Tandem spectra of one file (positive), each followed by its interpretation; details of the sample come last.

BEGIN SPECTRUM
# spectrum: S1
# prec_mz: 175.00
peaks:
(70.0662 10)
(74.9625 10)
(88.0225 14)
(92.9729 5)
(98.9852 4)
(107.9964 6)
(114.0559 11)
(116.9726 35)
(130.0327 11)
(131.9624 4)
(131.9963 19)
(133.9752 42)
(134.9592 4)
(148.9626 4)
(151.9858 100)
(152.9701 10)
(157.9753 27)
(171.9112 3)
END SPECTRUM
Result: Reads as inorganic or metal-containing ion. It comes off at 39.2 min.

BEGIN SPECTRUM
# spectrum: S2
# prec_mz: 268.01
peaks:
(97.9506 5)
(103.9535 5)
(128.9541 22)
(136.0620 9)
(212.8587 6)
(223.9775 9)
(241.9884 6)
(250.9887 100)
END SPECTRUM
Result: Reads as inorganic or metal-containing ion. It comes off at 38.8 min.

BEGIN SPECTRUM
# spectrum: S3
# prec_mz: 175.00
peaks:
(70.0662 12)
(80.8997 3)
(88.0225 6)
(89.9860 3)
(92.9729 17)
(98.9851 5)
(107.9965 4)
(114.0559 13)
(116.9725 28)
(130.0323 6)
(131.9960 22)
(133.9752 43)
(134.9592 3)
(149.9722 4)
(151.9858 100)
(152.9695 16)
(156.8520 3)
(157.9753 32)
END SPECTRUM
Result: Reads as inorganic or metal-containing ion. It comes off at 38.9 min.

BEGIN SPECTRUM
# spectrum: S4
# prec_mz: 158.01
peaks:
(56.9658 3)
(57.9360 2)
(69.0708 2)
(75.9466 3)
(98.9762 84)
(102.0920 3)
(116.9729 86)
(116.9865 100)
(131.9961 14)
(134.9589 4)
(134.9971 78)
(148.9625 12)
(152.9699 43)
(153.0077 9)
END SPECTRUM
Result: Reads as inorganic or metal-containing ion. It comes off at 38.8 min.

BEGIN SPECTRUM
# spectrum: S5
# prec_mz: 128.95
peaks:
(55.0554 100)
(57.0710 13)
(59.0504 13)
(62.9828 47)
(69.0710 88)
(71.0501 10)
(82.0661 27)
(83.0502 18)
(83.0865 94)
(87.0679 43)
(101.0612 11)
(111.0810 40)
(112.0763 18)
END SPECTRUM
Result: Unassigned. It comes off at 38.9 min.

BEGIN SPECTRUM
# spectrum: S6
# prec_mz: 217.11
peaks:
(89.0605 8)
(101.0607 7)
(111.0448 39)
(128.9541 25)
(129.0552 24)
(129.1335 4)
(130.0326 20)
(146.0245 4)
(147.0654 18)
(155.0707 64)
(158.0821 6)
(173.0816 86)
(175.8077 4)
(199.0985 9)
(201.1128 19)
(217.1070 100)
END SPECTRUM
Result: By mass alone: 101.0607 C5H9O2+. It comes off at 38.6 min.

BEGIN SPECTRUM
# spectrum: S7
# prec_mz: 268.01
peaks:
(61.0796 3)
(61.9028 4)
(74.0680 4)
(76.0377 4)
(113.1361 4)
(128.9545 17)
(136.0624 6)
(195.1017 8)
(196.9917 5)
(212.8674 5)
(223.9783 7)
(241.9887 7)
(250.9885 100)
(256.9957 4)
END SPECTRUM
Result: Reads as inorganic or metal-containing ion. It comes off at 39.2 min.

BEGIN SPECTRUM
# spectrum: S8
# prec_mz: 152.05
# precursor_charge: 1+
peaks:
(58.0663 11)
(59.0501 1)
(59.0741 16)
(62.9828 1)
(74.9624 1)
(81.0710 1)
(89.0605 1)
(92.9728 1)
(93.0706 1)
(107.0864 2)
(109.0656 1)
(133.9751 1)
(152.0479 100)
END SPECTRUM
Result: By mass alone: 89.0605 C4H9O2+, 59.0501 C3H7O+. It comes off at 39.2 min.

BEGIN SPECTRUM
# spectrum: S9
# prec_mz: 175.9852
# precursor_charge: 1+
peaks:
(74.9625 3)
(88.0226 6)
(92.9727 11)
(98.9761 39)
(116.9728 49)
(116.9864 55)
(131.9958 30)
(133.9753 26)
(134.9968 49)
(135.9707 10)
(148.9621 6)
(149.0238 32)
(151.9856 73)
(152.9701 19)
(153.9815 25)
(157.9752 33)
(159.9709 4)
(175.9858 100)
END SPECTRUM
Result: Reads as inorganic or metal-containing ion. It comes off at 38.6 min.

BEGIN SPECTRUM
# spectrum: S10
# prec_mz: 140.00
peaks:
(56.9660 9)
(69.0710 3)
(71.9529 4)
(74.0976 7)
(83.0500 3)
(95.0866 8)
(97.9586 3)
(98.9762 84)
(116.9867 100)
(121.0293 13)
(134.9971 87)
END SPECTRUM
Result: Reads as inorganic or metal-containing ion. It comes off at 38.7 min.

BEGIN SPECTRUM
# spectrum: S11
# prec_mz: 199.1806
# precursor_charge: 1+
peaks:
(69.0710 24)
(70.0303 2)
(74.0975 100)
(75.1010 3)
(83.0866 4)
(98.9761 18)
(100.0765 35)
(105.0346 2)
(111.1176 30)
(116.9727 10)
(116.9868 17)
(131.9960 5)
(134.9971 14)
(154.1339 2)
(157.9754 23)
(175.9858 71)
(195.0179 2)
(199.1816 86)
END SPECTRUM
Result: By mass alone: 111.1176 C8H15+, 100.0765 C5H10NO+, 74.0975 C4H12N+. It comes off at 39.2 min.

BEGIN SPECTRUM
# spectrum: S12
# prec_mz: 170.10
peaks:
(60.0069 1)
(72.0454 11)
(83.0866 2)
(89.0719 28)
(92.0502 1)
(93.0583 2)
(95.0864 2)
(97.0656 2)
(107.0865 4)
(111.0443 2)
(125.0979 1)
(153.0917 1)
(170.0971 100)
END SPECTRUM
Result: By mass alone: 107.0865 C8H11+, 95.0864 C7H11+, 83.0866 C6H11+. It comes off at 38.8 min.

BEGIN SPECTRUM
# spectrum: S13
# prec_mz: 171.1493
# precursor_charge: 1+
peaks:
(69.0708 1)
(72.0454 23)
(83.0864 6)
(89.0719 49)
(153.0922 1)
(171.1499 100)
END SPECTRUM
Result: By mass alone: 89.0719 C3H9N2O+, 83.0864 C6H11+, 72.0454 C3H6NO+. It comes off at 39.1 min.

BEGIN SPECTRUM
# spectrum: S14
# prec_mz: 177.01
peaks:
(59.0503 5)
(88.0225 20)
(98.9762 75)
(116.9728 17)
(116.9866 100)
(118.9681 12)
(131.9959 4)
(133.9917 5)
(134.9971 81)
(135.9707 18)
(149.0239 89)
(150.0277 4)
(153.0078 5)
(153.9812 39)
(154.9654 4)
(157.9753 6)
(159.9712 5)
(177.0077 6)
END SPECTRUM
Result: Reads as calcium adduct ion (CaC7H7NO2+). It comes off at 39.0 min.

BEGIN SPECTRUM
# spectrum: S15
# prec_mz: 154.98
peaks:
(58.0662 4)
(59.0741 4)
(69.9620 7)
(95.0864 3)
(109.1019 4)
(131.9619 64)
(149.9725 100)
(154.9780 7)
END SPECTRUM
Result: Reads as inorganic or metal-containing ion. It comes off at 38.8 min.

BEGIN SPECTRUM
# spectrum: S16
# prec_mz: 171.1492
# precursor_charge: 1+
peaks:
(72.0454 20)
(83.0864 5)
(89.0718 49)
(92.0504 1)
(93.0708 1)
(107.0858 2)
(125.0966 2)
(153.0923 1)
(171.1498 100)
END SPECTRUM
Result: By mass alone: 89.0718 C3H9N2O+, 83.0864 C6H11+, 72.0454 C3H6NO+. It comes off at 38.6 min.

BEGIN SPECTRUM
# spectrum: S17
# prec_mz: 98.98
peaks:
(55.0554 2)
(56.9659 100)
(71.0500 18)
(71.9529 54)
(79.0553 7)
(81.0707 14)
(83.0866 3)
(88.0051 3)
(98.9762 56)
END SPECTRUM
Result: Reads as inorganic or metal-containing ion. It comes off at 38.8 min.

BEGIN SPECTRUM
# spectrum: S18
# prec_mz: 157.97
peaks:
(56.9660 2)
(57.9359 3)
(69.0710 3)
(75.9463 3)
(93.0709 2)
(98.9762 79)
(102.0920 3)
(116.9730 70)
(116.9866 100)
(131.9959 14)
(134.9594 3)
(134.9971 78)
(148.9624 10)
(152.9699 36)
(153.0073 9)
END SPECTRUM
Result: Reads as inorganic or metal-containing ion. It comes off at 39.1 min.

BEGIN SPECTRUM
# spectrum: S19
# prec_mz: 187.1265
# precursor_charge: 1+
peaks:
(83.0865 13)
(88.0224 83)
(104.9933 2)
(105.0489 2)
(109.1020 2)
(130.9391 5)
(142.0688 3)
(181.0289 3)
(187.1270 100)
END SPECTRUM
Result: By mass alone: 83.0865 C6H11+. It comes off at 39.2 min.

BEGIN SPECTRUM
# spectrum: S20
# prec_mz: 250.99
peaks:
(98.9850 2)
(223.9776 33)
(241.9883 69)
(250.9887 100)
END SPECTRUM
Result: Reads as inorganic or metal-containing ion. It comes off at 38.9 min.

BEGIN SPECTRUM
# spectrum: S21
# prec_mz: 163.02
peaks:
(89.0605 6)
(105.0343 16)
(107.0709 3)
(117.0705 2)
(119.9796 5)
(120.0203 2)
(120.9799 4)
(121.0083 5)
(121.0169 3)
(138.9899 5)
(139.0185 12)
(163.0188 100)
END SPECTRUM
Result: No confident match or formula. It comes off at 38.9 min.

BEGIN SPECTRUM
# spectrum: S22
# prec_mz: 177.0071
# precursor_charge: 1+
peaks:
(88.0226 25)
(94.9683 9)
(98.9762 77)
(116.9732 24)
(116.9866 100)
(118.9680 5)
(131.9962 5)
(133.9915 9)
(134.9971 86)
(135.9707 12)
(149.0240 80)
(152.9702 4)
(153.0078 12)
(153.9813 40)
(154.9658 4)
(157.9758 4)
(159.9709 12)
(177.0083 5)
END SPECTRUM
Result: Reads as calcium adduct ion (CaC4H9O5+). It comes off at 39.2 min.

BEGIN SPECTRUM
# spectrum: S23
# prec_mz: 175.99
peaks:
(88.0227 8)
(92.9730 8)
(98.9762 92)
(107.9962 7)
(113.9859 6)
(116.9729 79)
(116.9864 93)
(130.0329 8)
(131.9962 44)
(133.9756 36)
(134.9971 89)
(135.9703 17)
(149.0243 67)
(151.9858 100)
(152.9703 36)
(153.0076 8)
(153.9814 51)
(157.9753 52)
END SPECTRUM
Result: Reads as inorganic or metal-containing ion. It comes off at 39.0 min.

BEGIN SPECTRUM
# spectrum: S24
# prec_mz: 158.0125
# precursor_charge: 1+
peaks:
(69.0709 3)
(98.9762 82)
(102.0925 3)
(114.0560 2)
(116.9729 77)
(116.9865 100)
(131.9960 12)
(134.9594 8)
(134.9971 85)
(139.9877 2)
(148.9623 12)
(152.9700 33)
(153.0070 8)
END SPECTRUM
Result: Reads as inorganic or metal-containing ion. It comes off at 39.0 min.

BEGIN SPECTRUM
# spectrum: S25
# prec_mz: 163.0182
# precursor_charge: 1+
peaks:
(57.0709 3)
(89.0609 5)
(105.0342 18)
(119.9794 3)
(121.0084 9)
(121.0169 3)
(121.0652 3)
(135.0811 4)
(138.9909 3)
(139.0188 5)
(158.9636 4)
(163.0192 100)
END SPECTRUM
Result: Unknown. It comes off at 39.1 min.

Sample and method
Source: Avena barbata
Acquired on: Q Exactive
Preparation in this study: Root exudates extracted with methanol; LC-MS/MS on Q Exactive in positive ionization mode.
Method: positive mode, MS/MS, Q Exactive
Extract: methanol
Material: root exudate
Setting: hydroponic culture
Time: 3 weeks
Project: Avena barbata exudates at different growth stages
Tags: Plant exudates, LCMS, Avena
MassIVE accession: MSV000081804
